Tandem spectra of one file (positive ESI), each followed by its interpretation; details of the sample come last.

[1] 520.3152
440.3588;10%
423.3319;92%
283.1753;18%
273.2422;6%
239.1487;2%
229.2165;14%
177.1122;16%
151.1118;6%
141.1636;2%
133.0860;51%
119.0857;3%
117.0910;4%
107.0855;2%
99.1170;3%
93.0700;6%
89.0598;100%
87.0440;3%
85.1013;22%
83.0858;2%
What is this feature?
Low-mass fragments fit 151.1118 C10H15O+, 93.0700 C7H9+, 89.0598 C4H9O2+, 85.1013 C6H13+. No confident formula. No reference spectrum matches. RT 11.7 min.

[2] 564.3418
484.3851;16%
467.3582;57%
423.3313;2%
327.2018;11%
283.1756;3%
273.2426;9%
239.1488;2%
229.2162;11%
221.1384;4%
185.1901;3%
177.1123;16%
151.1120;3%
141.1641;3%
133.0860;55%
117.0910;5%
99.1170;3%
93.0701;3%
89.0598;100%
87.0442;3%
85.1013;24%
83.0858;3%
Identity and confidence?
Losses from the precursor: SO3 to 484.3851. Low-mass fragments fit 117.0910 C6H13O2+, 89.0598 C4H9O2+, 85.1013 C6H13+. No confident formula. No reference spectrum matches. RT 11.8 min.

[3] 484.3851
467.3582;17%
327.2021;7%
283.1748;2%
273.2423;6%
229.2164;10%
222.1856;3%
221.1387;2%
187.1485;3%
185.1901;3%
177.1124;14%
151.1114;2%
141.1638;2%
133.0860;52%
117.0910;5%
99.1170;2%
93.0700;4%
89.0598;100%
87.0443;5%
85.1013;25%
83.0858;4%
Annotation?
[M+NH4]+ of C24H50O8; a weak lead is CCCCCCCCCCOCCOCCOCCOCCOCCOCCOCCO or something close to it. RT 11.7 min.
Annotated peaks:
m/z 85.1013 C6H13+
m/z 87.0443 C4H7O2+
m/z 89.0598 C4H9O2+
m/z 117.0910 C6H13O2+
m/z 177.1124 C8H17O4+
m/z 229.2164 C14H29O2+
m/z 327.2021 C14H31O8+
m/z 467.3582 C24H51O8+
Candidates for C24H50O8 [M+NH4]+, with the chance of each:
CCCCCCCCCCOCCOCCOCCOCCOCCOCCOCCO (65%)
other (35%)

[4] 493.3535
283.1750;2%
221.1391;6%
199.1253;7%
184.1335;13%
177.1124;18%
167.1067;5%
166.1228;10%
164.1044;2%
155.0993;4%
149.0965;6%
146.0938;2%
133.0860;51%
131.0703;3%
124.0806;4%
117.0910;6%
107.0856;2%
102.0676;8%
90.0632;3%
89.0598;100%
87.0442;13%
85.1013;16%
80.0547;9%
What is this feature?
Low-mass fragments fit 166.1228 C10H16NO+, 149.0965 C10H13O+, 117.0910 C6H13O2+, 89.0598 C4H9O2+, 87.0442 C4H7O2+, 85.1013 C6H13+. No confident formula. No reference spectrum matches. RT 11.8 min.

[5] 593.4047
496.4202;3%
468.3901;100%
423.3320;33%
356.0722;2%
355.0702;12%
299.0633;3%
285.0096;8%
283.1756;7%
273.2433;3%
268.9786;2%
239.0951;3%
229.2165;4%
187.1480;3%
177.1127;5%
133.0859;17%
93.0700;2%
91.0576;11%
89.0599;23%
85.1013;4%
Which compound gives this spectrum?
Best ion formula, uncertain: C34H57O8+. Some main peaks are unassigned, so the spectrum may be mixed. RT 11.6 min.

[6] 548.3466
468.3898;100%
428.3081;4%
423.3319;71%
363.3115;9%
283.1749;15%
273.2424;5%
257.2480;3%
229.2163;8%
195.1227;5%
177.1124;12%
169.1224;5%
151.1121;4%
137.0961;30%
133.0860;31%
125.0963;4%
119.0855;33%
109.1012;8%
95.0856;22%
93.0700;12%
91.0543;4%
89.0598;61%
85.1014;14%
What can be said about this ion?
Losses from the precursor: SO3 to 468.3898. Low-mass fragments fit 169.1224 C10H17O2+, 137.0961 C9H13O+, 119.0855 C9H11+, 109.1012 C8H13+, 95.0856 C7H11+, 93.0700 C7H9+, 89.0598 C4H9O2+, 85.1014 C6H13+. No confident formula. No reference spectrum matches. RT 11.7 min.

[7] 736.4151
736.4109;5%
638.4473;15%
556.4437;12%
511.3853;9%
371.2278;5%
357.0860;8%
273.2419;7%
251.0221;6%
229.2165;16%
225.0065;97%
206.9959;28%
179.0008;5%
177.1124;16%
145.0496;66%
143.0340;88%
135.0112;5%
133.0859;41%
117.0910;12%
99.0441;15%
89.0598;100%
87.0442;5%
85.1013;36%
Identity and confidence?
Low-mass fragments fit 145.0496 C6H9O4+, 143.0340 C6H7O4+, 117.0910 C6H13O2+, 99.0441 C5H7O2+, 89.0598 C4H9O2+, 85.1013 C6H13+. Formula candidates: C32H66NO15S+ (96% of fragment height). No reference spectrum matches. RT 11.5 min.

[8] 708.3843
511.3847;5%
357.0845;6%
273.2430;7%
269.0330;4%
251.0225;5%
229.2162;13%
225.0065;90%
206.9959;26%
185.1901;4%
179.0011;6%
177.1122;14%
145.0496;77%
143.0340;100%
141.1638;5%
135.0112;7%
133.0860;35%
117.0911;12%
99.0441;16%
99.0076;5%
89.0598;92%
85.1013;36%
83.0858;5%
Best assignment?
Low-mass fragments fit 145.0496 C6H9O4+, 143.0340 C6H7O4+, 141.1638 C10H21+, 117.0911 C6H13O2+, 99.0441 C5H7O2+, 89.0598 C4H9O2+, 85.1013 C6H13+. No confident formula. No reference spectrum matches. RT 11.5 min.

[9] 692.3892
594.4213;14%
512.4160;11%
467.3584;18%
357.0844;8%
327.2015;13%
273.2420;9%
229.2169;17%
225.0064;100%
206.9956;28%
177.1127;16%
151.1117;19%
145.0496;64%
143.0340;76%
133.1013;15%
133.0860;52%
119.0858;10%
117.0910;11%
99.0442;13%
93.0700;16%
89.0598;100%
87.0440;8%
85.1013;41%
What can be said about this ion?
Low-mass fragments fit 151.1117 C10H15O+, 145.0496 C6H9O4+, 143.0340 C6H7O4+, 119.0858 C9H11+, 117.0910 C6H13O2+, 99.0442 C5H7O2+, 93.0700 C7H9+, 89.0598 C4H9O2+, 87.0440 C4H7O2+, 85.1013 C6H13+. Formula candidates: C30H62NO14S+ (97% of fragment height). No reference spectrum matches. RT 11.5 min.

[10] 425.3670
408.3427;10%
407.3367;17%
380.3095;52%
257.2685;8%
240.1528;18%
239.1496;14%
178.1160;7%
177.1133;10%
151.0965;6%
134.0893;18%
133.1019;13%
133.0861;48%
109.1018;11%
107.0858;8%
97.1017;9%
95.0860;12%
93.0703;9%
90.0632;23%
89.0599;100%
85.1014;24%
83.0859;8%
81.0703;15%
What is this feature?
[M+NH4]+ of C22H46O6; a weak lead is Laureth-5, CCCCCCCCCCCCOCCOCCOCCOCCOCCO or something close to it. Likely class: Organooxygen compounds. The selected precursor is its M+1 isotope peak. RT 11.3 min.

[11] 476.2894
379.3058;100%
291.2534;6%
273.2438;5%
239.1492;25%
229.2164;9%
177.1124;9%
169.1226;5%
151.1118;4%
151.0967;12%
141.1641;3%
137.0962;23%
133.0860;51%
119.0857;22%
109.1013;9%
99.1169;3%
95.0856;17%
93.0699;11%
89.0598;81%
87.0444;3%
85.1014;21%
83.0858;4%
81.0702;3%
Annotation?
Best ion formula, uncertain: C20H46NO9S+. RT 11.3 min.
Annotated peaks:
m/z 85.1014 C6H13+
m/z 89.0598 C4H9O2+
m/z 93.0699 C7H9+
m/z 95.0856 C7H11+
m/z 109.1013 C8H13+
m/z 119.0857 C9H11+
m/z 137.0962 C9H13O+
m/z 151.0967 C6H15O4+
m/z 151.1118 C10H15O+
m/z 169.1226 C10H17O2+
m/z 177.1124 C8H17O4+
m/z 229.2164 C14H29O2+
m/z 239.1492 C10H23O6+
m/z 291.2534 C16H35O4+
m/z 379.3058 C20H43O6+
Candidates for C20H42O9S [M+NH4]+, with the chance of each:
CCCCCCCCCCOCCOCCOCCOCCOCCOS(=O)(=O)O (39%)
other (61%)

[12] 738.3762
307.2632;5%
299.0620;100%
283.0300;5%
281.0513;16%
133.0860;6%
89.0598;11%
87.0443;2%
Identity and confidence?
Low-mass fragments fit 89.0598 C4H9O2+. No confident formula. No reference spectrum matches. RT 11.2 min.

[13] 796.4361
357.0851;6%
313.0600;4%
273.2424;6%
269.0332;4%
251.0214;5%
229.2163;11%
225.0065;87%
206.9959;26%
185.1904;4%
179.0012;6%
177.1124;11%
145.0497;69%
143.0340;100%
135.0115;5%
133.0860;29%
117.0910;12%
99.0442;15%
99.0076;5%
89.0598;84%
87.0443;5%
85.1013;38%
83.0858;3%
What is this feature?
Low-mass fragments fit 145.0497 C6H9O4+, 143.0340 C6H7O4+, 117.0910 C6H13O2+, 99.0442 C5H7O2+, 89.0598 C4H9O2+, 87.0443 C4H7O2+, 85.1013 C6H13+. No confident formula. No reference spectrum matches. RT 11.6 min.

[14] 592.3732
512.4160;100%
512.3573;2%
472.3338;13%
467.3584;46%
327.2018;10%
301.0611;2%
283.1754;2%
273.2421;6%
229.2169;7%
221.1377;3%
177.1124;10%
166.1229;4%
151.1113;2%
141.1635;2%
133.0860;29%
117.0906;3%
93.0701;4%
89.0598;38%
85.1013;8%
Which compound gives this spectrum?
Best ion formula, uncertain: C26H58NO11S+. RT 11.7 min.
Annotated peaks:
m/z 85.1013 C6H13+
m/z 89.0598 C4H9O2+
m/z 177.1124 C8H17O4+
m/z 229.2169 C14H29O2+
m/z 273.2421 C16H33O3+
m/z 327.2018 C14H31O8+
m/z 467.3584 C24H51O8+

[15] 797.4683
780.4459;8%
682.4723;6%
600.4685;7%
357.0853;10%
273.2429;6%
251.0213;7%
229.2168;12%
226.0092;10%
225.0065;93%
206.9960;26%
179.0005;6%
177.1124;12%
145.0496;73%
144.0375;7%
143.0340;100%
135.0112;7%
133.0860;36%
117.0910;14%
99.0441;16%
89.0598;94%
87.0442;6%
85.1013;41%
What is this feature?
Best ion formula, uncertain: C42H69O14+. RT 11.6 min.
Annotated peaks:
m/z 85.1013 C6H13+
m/z 87.0442 C4H7O2+
m/z 89.0598 C4H9O2+
m/z 99.0441 C5H7O2+
m/z 117.0910 C6H13O2+
m/z 143.0340 C6H7O4+
m/z 145.0496 C6H9O4+
m/z 177.1124 C8H17O4+
m/z 229.2168 C14H29O2+
m/z 273.2429 C16H33O3+

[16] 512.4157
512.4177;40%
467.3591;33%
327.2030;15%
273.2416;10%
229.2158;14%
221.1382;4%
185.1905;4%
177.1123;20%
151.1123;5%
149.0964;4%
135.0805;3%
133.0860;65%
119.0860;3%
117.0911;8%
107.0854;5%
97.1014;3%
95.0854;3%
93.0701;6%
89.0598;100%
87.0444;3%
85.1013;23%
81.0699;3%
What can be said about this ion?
C26H58NO8+; most likely C26H54O8 as [M+NH4]+. No structure assigned. Likely class: Organooxygen compounds. RT 11.7 min.
Annotated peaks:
m/z 85.1013 C6H13+
m/z 89.0598 C4H9O2+
m/z 93.0701 C7H9+
m/z 107.0854 C8H11+
m/z 117.0911 C6H13O2+
m/z 149.0964 C10H13O+
m/z 151.1123 C10H15O+
m/z 177.1123 C8H17O4+
m/z 221.1382 C10H21O5+
m/z 229.2158 C14H29O2+
m/z 467.3591 C24H51O8+
m/z 512.4177 C26H58NO8+ precursor
Candidates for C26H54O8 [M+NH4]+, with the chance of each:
Dodecylheptaglycol, CCCCCCCCCCCCOCCOCCOCCOCCOCCOCCOCCO (26%)
CCCCCCCCCCOCCOCCOCCOCCOCCOCCOCCOCC (19%)
other (55%)

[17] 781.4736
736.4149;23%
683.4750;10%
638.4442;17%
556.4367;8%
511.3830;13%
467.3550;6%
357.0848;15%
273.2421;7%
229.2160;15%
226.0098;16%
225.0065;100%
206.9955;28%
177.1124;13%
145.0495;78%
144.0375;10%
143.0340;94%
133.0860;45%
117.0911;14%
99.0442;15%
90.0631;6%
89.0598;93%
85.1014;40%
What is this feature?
Best ion formula, uncertain: C42H69O13+. RT 11.5 min.
Annotated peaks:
m/z 85.1014 C6H13+
m/z 89.0598 C4H9O2+
m/z 99.0442 C5H7O2+
m/z 117.0911 C6H13O2+
m/z 143.0340 C6H7O4+
m/z 145.0495 C6H9O4+
m/z 177.1124 C8H17O4+
m/z 229.2160 C14H29O2+
m/z 273.2421 C16H33O3+
m/z 511.3830 C26H55O9+
m/z 683.4750 C38H67O10+

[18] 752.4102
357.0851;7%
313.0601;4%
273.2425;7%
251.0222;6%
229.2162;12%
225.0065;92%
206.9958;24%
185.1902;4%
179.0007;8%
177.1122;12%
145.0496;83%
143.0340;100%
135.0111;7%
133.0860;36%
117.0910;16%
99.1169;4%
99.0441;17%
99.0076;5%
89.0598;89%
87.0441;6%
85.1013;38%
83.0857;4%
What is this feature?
Low-mass fragments fit 145.0496 C6H9O4+, 143.0340 C6H7O4+, 117.0910 C6H13O2+, 99.0441 C5H7O2+, 89.0598 C4H9O2+, 87.0441 C4H7O2+, 85.1013 C6H13+. No confident formula. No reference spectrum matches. RT 11.5 min.

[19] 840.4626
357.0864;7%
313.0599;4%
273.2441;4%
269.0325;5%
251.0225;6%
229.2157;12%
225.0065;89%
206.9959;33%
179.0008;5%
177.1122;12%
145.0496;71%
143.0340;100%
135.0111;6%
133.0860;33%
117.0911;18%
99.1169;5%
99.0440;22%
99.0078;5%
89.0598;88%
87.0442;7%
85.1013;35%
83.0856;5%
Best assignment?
Best ion formula, uncertain: C36H74NO18S+. RT 11.6 min.
Annotated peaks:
m/z 83.0856 C6H11+
m/z 85.1013 C6H13+
m/z 87.0442 C4H7O2+
m/z 89.0598 C4H9O2+
m/z 99.0078 C4H3O3+
m/z 99.0440 C5H7O2+
m/z 99.1169 C7H15+
m/z 117.0911 C6H13O2+
m/z 135.0111 C4H7O3S+
m/z 143.0340 C6H7O4+
m/z 145.0496 C6H9O4+
m/z 177.1122 C8H17O4+
m/z 179.0008 C5H7O5S+
m/z 206.9959 C6H7O6S+
m/z 225.0065 C6H9O7S+
m/z 229.2157 C14H29O2+
m/z 251.0225 C8H11O7S+
m/z 269.0325 C8H13O8S+
m/z 313.0599 C10H17O9S+
m/z 357.0864 C12H21O10S+

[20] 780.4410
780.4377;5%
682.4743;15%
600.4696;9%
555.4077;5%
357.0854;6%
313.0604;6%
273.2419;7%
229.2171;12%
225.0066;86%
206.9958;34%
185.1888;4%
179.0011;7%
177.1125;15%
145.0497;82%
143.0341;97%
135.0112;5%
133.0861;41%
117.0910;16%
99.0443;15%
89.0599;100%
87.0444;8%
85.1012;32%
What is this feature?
Low-mass fragments fit 145.0497 C6H9O4+, 143.0341 C6H7O4+, 117.0910 C6H13O2+, 99.0443 C5H7O2+, 89.0599 C4H9O2+, 87.0444 C4H7O2+, 85.1012 C6H13+. No confident formula. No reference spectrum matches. RT 11.6 min.

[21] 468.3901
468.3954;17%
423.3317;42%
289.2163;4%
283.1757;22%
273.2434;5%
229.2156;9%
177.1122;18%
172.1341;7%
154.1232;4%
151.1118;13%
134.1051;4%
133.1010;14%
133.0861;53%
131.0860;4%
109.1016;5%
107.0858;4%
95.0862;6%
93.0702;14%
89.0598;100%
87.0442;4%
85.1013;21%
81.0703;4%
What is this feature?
[M+NH4]+ of C24H50O7; a weak lead is Hexaethylene glycol monododecyl ether, CCCCCCCCCCCCOCCOCCOCCOCCOCCOCCO or something close to it. RT 11.6 min.
Annotated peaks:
m/z 85.1013 C6H13+
m/z 87.0442 C4H7O2+
m/z 93.0702 C7H9+
m/z 95.0862 C7H11+
m/z 107.0858 C8H11+
m/z 109.1016 C8H13+
m/z 151.1118 C10H15O+
m/z 154.1232 C9H16NO+
m/z 172.1341 C9H18NO2+
m/z 229.2156 C14H29O2+
m/z 283.1757 C12H27O7+
m/z 423.3317 C22H47O7+
m/z 468.3954 C24H54NO7+ precursor
Candidates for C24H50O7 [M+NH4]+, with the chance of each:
Hexaethylene glycol monododecyl ether, CCCCCCCCCCCCOCCOCCOCCOCCOCCOCCO (18%)
CCCCCCCCCCOCCOCCOCCOCCOCCOCCOCC (15%)
other (67%)

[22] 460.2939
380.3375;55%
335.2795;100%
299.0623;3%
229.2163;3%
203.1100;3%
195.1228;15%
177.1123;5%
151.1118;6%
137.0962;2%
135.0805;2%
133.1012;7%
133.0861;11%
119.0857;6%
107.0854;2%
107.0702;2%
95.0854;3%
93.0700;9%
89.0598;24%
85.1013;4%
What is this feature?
Best ion formula, uncertain: C20H46NO8S+. The call may need more than this one scan. RT 11.2 min.
Annotated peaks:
m/z 85.1013 C6H13+
m/z 89.0598 C4H9O2+
m/z 93.0700 C7H9+
m/z 119.0857 C9H11+
m/z 151.1118 C10H15O+
m/z 177.1123 C8H17O4+
m/z 195.1228 C8H19O5+
m/z 335.2795 C18H39O5+
Candidates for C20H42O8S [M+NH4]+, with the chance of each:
CCCCCCCCCCCCOCCOCCOCCOCCOS(=O)(=O)O (25%)
other (75%)

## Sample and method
Source given for the study: environmental samples
Acquired on: Q Exactive
Study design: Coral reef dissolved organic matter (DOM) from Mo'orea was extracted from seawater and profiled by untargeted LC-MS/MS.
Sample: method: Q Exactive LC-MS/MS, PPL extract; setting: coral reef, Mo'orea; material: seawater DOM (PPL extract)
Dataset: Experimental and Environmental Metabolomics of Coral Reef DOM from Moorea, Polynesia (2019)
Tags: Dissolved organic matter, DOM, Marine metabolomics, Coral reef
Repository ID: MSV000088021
